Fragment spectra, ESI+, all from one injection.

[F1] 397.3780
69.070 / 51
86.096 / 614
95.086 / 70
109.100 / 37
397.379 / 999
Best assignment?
C24H49N2O2+; most likely C24H48N2O2 as [M+H]+. No structure assigned. (p = 0.87). Retention 735 s.
Peak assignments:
  69.070 C5H9+
  86.096 C5H12N+
  95.086 C7H11+
  109.100 C8H13+
  397.379 C24H49N2O2+ (precursor)

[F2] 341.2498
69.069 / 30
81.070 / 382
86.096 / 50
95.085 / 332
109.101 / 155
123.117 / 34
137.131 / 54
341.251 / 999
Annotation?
Fragments with one fitting formula: 123.117 C9H15+, 109.101 C8H13+, 86.096 C5H12N+, 69.069 C5H9+. Formula: undetermined. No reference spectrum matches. Retention 736 s.

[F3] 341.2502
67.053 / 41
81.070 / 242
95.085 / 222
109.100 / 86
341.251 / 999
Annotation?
Tentative composition C20H37O2S+. (p = 0.66). Retention 774 s.
Peak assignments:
  67.053 C5H7+
  81.070 C6H9+
  95.085 C7H11+
  109.100 C8H13+
  341.251 C20H37O2S+ (precursor)

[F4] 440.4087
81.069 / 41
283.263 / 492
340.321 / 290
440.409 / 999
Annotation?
Tentative composition C27H54NO3+. (p = 0.72). Retention 815 s.
Peak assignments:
  81.069 C6H9+
  283.263 C18H35O2+
  340.321 C21H42NO2+
  440.409 C27H54NO3+ (precursor)

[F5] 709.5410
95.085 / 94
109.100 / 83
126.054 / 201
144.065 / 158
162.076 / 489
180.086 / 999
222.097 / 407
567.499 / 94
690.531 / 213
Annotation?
Tentatively Bacteriohopanetetrol carbapseudopentose ether, CC(CCC(O)C(O)C(O)COC1C(N)C(O)C(O)C1(O)CO)C1CCC2(C)C1CCC1(C)C2CCC2C3(C)CCCC(C)(C)C3CCC21C (C41H73NO8, [M+H]+). What was isolated is the M+1 isotope of that ion. (p = 0.60). Retention 905 s.

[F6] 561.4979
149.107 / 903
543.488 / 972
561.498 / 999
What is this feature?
Tentative composition C35H65N2O3+. (p = 0.72). Retention 1019 s.
Peak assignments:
  149.107 C9H13N2+
  543.488 C35H63N2O2+ loss of H2O
  561.498 C35H65N2O3+ (precursor)
Candidates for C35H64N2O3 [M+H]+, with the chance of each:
  CC(C)CCCC(C)C1CCC2C3CC(C(CCCCCCN)C(N)=O)C4(O)CC(O)CCC4(C)C3CCC12C 0.12
  CC(C)CCCC(C(=O)NCCCCCCN)C1CCC2(C)C1CC(O)C1C3(C)CCC(O)C(C)C3CCC12C 0.08
  not listed 0.80

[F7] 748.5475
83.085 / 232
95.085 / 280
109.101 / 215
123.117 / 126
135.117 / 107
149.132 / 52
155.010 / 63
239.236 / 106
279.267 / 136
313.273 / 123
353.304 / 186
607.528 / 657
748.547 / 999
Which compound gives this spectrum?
Tentative composition C40H79NO9P+. (p = 0.52). Retention 1128 s.
Peak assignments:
  83.085 C6H11+
  95.085 C7H11+
  109.101 C8H13+
  123.117 C9H15+
  135.117 C10H15+
  149.132 C11H17+
  155.010 C3H8O5P+
  239.236 C16H31O+
  279.267 C19H35O+
  313.273 C19H37O3+
  353.304 C22H41O3+
  607.528 C38H71O5+
  748.547 C40H79NO9P+ (precursor)

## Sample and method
Species: Burkholderia multivorans
Acquired on: impact II
Sample: medium: LB; time: 48 h; extract: ethyl acetate; strain: ATCC17616; treatment: untreated control
Study: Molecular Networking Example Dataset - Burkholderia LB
Keywords: Burkholderia, ornibactin
Repository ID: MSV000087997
